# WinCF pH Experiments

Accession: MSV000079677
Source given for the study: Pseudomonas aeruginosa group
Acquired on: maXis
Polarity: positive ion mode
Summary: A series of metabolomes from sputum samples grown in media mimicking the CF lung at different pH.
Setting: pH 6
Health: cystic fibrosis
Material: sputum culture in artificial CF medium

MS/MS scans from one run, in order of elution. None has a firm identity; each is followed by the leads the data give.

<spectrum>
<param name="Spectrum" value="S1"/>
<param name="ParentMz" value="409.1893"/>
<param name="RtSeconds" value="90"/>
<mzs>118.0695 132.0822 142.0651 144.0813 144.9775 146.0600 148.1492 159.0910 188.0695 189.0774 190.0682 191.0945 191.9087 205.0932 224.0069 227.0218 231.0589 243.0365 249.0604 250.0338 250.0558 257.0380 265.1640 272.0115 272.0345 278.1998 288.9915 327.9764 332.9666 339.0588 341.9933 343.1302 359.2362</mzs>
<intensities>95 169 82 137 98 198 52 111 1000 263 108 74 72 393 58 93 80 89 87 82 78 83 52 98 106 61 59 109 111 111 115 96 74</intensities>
<assignment>"" "" "C10H8N+" "C10H10N+" "" "C9H8NO+" "" "C10H11N2+" "C11H10NO2+" "C9H9N4O+" "" "" "" "C6H13N4O4+" "" "" "" "" "C10H9N4O4+" "" "" "" "" "" "" "" "" "" "" "" "" "" ""</assignment>
</spectrum>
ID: Likely formula C22H24N4O4 ([M+H]+, ion C22H25N4O4+). A better scan would help confirm this.

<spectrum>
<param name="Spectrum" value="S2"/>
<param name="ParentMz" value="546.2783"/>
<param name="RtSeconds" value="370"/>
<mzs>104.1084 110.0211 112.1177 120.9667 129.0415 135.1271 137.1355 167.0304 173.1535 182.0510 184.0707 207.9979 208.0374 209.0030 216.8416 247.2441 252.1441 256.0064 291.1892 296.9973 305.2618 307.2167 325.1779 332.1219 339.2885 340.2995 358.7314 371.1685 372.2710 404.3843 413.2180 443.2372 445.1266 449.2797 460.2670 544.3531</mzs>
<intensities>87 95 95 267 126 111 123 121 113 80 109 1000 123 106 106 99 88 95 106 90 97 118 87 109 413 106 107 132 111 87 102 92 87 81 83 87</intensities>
<assignment>"" "C3H5NNaO2+" "" "" "" "" "" "C6H8NaO4+" "C10H21O2+" "" "" "C3H8NNaO6P+" "" "" "" "" "C10H22NO6+" "" "" "" "" "" "" "C12H24NNaO6P+" "" "" "" "" "C18H39NNaO5+" "" "" "" "" "" "" ""</assignment>
</spectrum>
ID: Tentatively the lipid LPS 18:1 (C24H46NO9P, [M+Na]+). A better scan would help confirm this.

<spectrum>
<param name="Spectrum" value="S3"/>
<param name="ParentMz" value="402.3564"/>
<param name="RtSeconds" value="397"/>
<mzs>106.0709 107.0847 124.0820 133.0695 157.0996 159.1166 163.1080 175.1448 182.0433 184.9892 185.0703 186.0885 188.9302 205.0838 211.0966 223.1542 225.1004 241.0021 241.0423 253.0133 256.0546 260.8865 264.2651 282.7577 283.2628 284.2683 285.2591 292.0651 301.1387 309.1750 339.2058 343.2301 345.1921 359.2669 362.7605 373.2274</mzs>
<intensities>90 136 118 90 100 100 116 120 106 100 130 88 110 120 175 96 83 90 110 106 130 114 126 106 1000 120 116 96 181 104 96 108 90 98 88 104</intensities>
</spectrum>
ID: Best ion formula, uncertain: C23H48NO4+. A better scan would help confirm this.

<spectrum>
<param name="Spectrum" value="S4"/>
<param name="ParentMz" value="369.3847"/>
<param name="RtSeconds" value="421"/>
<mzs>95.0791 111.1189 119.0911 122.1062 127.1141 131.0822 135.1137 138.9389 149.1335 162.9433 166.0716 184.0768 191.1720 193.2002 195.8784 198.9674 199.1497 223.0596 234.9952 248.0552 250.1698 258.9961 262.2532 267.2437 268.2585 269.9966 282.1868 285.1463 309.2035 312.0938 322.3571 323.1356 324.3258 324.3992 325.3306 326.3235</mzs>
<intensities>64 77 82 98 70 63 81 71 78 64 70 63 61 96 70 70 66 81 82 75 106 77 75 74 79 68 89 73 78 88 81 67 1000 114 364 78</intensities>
<assignment>"" "" "" "" "" "" "" "" "" "" "" "" "" "" "" "" "" "" "" "" "" "" "" "" "" "" "" "" "" "" "" "" "C21H42NO+ loss of C2H7N" "" "" ""</assignment>
</spectrum>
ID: Best ion formula, uncertain: C23H49N2O+.
Structure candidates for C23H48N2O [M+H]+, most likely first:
- Stearamidopropyl dimethylamine, CCCCCCCCCCCCCCCCCC(=O)NCCCN(C)C: 0.31
- N-[3-(dimethylamino)propyl]-16-methylheptadecanamide, CC(C)CCCCCCCCCCCCCCC(=O)NCCCN(C)C: 0.09
- none of these: 0.60

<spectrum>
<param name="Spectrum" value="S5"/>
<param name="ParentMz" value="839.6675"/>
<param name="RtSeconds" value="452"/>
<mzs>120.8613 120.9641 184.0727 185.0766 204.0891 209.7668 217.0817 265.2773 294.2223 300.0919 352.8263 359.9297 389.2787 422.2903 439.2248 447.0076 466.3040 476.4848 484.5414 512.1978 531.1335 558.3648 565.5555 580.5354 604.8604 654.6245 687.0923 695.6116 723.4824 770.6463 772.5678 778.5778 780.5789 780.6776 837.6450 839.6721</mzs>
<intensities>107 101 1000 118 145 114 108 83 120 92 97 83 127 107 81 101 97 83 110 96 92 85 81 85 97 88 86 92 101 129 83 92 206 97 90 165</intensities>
<assignment>"" "" "C5H15NO4P+" "" "C11H12N2O2+•" "" "" "" "C21H28N+" "" "" "" "" "" "" "" "" "C32H62NO+" "" "" "" "" "" "" "" "" "" "" "" "" "" "" "" "" "" "C48H92N2O7P+ precursor"</assignment>
</spectrum>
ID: Tentatively the lipid PC O-40:5 (C48H88NO7P, [M+NH4]+). A better scan would help confirm this.

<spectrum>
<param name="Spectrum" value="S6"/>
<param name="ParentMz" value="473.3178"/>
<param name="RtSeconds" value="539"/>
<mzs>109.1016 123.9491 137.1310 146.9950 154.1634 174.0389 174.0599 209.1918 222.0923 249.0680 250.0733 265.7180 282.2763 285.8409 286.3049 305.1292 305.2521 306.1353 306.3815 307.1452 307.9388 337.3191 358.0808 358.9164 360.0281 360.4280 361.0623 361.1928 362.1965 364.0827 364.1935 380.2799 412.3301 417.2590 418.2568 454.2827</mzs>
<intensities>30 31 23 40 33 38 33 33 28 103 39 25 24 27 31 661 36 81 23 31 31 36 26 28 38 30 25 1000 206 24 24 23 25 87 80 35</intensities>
<assignment>"" "" "" "" "" "" "" "" "" "" "" "" "" "" "" "C17H22O3P+" "" "" "" "" "" "" "" "" "" "" "" "C21H30O3P+" "" "" "" "" "" "" "" ""</assignment>
</spectrum>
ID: Likely formula C29H45O3P ([M+H]+, ion C29H46O3P+). Class: Benzene and substituted derivatives. A better scan would help confirm this.
Structure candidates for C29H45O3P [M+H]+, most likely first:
- bis(2,4-ditert-butylphenyl) methyl phosphite, COP(Oc1ccc(C(C)(C)C)cc1C(C)(C)C)Oc1ccc(C(C)(C)C)cc1C(C)(C)C: 0.19
- CC(C)(C)c1ccc(OP(C)(=O)Oc2ccc(C(C)(C)C)cc2C(C)(C)C)c(C(C)(C)C)c1: 0.10
- none of these: 0.71

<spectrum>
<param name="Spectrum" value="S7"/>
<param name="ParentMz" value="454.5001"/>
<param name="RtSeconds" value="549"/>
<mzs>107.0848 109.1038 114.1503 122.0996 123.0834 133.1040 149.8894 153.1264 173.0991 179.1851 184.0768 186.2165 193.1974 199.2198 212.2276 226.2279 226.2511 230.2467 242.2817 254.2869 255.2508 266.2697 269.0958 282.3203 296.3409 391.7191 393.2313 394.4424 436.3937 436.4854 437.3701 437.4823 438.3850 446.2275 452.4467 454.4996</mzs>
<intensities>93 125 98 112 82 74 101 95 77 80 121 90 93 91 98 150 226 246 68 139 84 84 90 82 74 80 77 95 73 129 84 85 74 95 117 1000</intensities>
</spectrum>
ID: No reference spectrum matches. Ranked ion formulas (unconfirmed): C30H64NO+ 0.35. Small ions: 107.0848 C8H11+.

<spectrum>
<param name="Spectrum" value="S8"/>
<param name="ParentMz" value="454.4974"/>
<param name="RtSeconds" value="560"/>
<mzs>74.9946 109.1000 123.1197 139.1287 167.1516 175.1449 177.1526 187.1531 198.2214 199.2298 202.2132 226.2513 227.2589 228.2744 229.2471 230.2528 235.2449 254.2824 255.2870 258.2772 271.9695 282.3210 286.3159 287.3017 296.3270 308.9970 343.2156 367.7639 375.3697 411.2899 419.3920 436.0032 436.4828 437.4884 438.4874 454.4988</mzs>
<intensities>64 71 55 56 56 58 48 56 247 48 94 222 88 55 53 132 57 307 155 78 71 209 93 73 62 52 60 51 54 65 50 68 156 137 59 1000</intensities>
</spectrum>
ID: Best ion formula, uncertain: C30H64NO+.

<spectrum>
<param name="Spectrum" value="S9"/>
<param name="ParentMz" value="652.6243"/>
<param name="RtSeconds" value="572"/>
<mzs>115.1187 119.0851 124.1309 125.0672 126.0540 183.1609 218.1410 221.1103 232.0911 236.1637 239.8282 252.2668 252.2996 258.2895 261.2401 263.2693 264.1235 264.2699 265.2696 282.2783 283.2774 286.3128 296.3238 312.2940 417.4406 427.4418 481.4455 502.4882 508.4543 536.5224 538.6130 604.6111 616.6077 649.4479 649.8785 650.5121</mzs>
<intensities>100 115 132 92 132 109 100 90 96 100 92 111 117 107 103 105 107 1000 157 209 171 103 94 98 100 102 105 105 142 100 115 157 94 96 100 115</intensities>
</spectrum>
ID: Probably Cer 41:1;O3, C41H81NO4, as [M+H]+.

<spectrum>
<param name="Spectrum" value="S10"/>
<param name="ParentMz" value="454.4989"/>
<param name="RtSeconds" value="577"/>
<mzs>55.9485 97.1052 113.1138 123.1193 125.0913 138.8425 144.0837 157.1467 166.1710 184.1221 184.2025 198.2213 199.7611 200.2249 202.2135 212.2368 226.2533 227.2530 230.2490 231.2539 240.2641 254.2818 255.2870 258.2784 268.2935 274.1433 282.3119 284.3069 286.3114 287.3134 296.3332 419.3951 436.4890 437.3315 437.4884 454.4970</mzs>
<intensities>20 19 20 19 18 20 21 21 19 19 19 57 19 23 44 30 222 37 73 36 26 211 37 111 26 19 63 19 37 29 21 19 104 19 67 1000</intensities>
<assignment>"" "" "" "" "" "" "" "" "" "" "" "C13H28N+" "" "" "" "C14H30N+" "C15H32N+" "" "C14H32NO+" "" "" "" "" "C16H36NO+" "" "" "" "" "C18H40NO+" "" "" "" "C30H62N+ loss of H2O" "" "" "C30H64NO+ precursor"</assignment>
</spectrum>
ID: Best ion formula, uncertain: C30H64NO+. A better scan would help confirm this.

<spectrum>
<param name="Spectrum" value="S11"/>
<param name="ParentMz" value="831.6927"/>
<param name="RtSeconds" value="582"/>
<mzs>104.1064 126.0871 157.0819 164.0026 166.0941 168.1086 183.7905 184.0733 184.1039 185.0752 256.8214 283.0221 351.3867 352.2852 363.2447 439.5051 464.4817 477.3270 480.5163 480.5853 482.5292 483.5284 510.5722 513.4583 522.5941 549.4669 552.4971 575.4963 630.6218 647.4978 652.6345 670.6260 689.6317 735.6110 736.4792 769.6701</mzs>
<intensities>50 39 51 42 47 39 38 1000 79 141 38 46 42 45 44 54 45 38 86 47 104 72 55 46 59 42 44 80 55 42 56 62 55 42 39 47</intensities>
<assignment>"C5H14NO+" "" "" "" "" "" "" "C5H15NO4P+" "" "" "" "" "" "C21H38NO3+" "" "" "C31H62NO+" "" "C32H66NO+" "" "C32H68NO+" "" "" "" "C36H76N+" "C31H66O5P+" "C34H66NO4+" "" "" "C36H72O7P+" "" "C41H85NO3P+" "" "" "" ""</assignment>
</spectrum>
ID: Probably SM 42:1;O3, C47H95N2O7P, as [M+H]+.

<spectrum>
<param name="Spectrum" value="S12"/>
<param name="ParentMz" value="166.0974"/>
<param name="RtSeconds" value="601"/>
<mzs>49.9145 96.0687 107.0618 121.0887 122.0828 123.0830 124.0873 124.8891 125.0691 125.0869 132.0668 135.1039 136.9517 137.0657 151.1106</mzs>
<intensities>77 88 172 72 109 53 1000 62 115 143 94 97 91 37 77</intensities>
<assignment>"" "" "" "" "C7H10N2+•" "" "C6H10N3+ loss of C2H2O" "" "" "" "" "" "" "" ""</assignment>
</spectrum>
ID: Likely formula C8H11N3O ([M+H]+, ion C8H12N3O+). A better scan would help confirm this.
Structure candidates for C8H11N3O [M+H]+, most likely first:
- N-(4,6-dimethylpyrimidin-2-yl)acetamide, CC(=O)Nc1nc(C)cc(C)n1: 0.15
- none of these: 0.85

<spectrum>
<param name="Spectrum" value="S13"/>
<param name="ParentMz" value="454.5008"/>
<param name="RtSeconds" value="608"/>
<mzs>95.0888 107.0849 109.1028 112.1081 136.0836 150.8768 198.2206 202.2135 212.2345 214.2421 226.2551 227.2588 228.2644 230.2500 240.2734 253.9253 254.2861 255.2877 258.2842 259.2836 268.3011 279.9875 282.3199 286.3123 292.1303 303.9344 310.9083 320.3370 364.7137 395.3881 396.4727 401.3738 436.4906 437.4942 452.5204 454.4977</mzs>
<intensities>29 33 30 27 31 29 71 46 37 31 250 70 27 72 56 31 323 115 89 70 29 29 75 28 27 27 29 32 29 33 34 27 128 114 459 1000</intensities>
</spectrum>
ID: The ion is C30H64NO+. A better scan would help confirm this.

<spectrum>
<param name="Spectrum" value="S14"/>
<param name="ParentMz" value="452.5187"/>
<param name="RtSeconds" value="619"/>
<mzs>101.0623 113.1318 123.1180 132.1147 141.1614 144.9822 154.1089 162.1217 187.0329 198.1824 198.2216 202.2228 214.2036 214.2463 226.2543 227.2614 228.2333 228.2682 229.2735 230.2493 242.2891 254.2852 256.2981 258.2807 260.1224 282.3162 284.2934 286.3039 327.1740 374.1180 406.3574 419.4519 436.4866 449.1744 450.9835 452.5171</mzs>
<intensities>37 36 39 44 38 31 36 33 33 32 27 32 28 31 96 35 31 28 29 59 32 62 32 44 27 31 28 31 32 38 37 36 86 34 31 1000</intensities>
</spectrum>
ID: Best ion formula, uncertain: C31H66N+.

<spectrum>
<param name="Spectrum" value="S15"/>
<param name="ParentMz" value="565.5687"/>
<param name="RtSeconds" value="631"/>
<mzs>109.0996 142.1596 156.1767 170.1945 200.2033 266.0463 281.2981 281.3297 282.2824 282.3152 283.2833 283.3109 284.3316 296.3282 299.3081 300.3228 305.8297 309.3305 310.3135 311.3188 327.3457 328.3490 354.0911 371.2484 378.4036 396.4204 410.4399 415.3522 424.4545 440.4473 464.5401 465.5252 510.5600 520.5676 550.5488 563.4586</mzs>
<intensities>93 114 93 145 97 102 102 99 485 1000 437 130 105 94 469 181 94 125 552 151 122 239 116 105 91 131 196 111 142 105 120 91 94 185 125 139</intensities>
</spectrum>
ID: Best ion formula, uncertain: C36H73N2O2+. This spectrum alone may not be enough to confirm it.

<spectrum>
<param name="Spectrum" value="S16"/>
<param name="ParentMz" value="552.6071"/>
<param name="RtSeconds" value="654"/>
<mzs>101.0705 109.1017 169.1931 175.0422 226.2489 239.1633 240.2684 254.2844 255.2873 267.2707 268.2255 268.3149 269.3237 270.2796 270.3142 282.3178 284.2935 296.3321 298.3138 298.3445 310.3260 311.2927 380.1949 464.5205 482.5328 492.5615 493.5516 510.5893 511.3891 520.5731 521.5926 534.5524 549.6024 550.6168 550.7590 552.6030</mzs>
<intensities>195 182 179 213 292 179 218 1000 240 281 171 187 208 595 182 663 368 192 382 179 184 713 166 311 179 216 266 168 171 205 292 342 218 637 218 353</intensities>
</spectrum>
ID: Best ion formula, uncertain: C37H78NO+. A better scan would help confirm this.
